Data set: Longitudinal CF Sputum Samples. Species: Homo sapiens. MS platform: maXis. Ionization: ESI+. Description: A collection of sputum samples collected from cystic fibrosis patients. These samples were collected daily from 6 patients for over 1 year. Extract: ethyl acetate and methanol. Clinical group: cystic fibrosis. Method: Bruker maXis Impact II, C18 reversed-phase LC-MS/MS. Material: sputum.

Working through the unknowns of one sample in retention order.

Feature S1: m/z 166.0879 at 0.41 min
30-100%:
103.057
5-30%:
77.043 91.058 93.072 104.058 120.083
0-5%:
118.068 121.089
Tentative composition C9H12NO2+. Some main peaks are unassigned, so the spectrum may be mixed.

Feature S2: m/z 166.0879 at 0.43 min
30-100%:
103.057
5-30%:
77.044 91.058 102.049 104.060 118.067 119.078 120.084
Tentative composition C9H12NO2+. Some main peaks are unassigned, so the spectrum may be mixed.

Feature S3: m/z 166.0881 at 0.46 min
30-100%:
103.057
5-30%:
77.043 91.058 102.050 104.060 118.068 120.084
Tentative composition C9H12NO2+. Some main peaks are unassigned, so the spectrum may be mixed.

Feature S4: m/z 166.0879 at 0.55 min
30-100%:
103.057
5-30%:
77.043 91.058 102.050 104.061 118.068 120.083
Tentative composition C9H12NO2+. Some main peaks are unassigned, so the spectrum may be mixed.

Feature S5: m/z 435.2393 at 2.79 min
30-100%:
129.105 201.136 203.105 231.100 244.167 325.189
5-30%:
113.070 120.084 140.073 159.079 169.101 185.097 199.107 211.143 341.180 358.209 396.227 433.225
Fragments with one fitting formula: 169.101 C13H13+, 113.070 C5H9N2O+. No formula scored well. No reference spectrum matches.

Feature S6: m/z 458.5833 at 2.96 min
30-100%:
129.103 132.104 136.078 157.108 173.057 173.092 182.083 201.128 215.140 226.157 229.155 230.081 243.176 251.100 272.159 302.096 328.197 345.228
Fragments with one fitting formula: 157.108 C6H13N4O+, 129.103 C6H13N2O+. No formula scored well. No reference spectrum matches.

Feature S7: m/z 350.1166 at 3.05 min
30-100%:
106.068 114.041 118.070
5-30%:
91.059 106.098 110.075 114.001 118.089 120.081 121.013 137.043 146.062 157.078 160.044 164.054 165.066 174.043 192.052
Tentatively Ampicillin, CC1(C)SC2C(NC(=O)C(N)c3ccccc3)C(=O)N2C1C(=O)O or a related isomer (C16H19N3O4S, [M+H]+).
Peak assignments: m/z 192.052 C9H8N2O3+•; m/z 174.043 C9H6N2O2+•; m/z 165.066 C8H9N2O2+ (C8H11NO2S lost); m/z 164.054 C9H10NS+ (C7H10N2O4 lost); m/z 120.081 C8H10N+; m/z 114.001 C4H4NOS+; m/z 106.098 C3H12N3O+; m/z 106.068 C4H12NS+
Possible structures for C16H19N3O4S [M+H]+ (probability): Ampicillin, CC1(C)SC2C(NC(=O)C(N)c3ccccc3)C(=O)N2C1C(=O)O 0.58; not listed 0.42

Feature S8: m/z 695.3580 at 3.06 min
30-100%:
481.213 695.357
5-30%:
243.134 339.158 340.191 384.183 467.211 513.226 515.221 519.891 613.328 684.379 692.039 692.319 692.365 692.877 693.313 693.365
No formula scored well. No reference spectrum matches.

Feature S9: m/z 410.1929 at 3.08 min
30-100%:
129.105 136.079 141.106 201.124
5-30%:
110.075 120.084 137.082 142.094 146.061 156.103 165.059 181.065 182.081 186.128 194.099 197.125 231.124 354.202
Tentative composition C19H28N3O7+. A better scan would help confirm this.

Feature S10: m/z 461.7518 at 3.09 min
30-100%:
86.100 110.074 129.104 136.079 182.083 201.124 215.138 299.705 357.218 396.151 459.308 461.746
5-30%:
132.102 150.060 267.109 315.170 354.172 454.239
Fragments with one fitting formula: 132.102 C6H14NO2+. No formula scored well. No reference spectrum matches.

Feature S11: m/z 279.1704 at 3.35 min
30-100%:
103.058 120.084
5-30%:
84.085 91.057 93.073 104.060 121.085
Ion formula C15H23N2O3+; adduct and structure open. A better scan would help confirm this. Some main peaks are unassigned, so the spectrum may be mixed.

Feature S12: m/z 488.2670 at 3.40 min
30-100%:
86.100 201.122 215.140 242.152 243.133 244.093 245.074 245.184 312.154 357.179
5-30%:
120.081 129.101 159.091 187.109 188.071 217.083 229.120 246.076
Likely formula C21H37N5O8 ([M+H]+, ion C21H38N5O8+).
Peak assignments: m/z 312.154 C14H22N3O5+ (C7H16N2O3 lost); m/z 245.074 C4H13N4O8+; m/z 244.093 C9H14N3O5+; m/z 229.120 C13H15N3O+•; m/z 217.083 C8H13N2O5+; m/z 215.140 C10H19N2O3+; m/z 188.071 C11H10NO2+; m/z 159.091 C10H11N2+; m/z 129.101 C6H13N2O+; m/z 120.081 C8H10N+

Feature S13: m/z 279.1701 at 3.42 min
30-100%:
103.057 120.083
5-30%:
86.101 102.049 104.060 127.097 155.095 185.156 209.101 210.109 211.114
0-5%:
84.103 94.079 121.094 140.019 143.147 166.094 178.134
Ion formula C15H23N2O3+; adduct and structure open. A better scan would help confirm this. Some main peaks are unassigned, so the spectrum may be mixed.

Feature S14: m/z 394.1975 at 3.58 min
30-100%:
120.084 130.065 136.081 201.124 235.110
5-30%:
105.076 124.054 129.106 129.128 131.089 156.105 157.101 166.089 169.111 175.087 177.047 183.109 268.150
Tentative composition C19H28N3O6+. A better scan would help confirm this.

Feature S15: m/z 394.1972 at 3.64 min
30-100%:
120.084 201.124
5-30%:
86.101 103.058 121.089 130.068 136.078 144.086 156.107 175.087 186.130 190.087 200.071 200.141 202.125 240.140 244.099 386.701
Ion formula C19H28N3O6+; adduct and structure open. A better scan would help confirm this. Some main peaks are unassigned, so the spectrum may be mixed.

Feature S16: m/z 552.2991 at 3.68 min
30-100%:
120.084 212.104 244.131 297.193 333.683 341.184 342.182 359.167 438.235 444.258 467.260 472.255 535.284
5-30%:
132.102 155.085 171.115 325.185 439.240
Fragments with one fitting formula: 155.085 C12H11+, 132.102 C6H14NO2+. No formula scored well. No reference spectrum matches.

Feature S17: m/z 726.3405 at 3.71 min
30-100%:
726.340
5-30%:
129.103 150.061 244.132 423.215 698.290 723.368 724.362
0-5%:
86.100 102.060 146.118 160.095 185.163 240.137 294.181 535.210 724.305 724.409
Fragments with one fitting formula: 146.118 C7H16NO2+, 129.103 C6H13N2O+. No formula scored well. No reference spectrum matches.

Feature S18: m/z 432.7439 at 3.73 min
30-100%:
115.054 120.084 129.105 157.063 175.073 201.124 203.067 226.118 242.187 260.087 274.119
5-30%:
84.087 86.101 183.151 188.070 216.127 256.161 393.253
Fragments with one fitting formula: 115.054 C9H7+. No formula scored well. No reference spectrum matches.

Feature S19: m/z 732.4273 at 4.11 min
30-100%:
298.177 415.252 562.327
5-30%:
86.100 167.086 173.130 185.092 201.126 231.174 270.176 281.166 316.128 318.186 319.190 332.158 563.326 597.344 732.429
Likely formula C36H57N7O9 ([M+H]+, ion C36H58N7O9+). A better scan would help confirm this.
Peak assignments: m/z 732.429 C36H58N7O9+ (precursor); m/z 562.327 C33H44N3O5+ (C3H14N4O4 lost); m/z 415.252 C14H35N6O8+; m/z 318.186 C22H24NO+; m/z 281.166 C18H21N2O+; m/z 270.176 C8H24N5O5+; m/z 231.174 C16H23O+; m/z 185.092 C8H13N2O3+; m/z 167.086 C13H11+

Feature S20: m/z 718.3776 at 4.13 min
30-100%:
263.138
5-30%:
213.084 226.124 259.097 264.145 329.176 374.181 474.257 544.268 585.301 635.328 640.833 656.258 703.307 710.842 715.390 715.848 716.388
Tentative composition C34H52N7O10+. A better scan would help confirm this.
Peak assignments: m/z 635.328 C31H47N4O10+ (C3H5N3 lost); m/z 585.301 C29H41N6O7+ (C5H11NO3 lost)

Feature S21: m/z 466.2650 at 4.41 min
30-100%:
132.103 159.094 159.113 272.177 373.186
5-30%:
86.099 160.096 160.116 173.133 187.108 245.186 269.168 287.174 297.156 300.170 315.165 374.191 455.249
Fragments with one fitting formula: 173.133 C13H17+. No formula scored well. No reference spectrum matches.

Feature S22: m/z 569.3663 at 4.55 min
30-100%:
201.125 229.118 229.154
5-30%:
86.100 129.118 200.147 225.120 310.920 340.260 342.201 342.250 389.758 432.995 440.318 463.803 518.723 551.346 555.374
Tentative composition C27H49N6O7+. A better scan would help confirm this.
Peak assignments: m/z 342.250 C16H32N5O3+; m/z 342.201 C16H28N3O5+; m/z 340.260 C18H34N3O3+; m/z 229.154 C11H21N2O3+; m/z 229.118 C10H17N2O4+; m/z 225.120 C6H17N4O5+

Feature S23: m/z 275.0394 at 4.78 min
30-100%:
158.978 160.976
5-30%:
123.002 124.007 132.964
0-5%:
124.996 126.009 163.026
Tentative composition C16H13Cl2+. A better scan would help confirm this. Some main peaks are unassigned, so the spectrum may be mixed.

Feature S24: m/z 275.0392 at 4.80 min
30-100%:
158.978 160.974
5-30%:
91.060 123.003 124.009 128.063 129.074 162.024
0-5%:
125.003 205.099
Tentative composition C16H13Cl2+. A better scan would help confirm this. Some main peaks are unassigned, so the spectrum may be mixed.

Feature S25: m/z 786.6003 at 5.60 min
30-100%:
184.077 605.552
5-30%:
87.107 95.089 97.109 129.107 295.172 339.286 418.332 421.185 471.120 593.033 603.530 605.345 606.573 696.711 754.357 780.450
Tentative composition C44H85NO8P+.
Peak assignments: m/z 605.552 C39H73O4+ (C5H12NO4P lost); m/z 418.332 C26H44NO3+; m/z 184.077 C12H10NO+
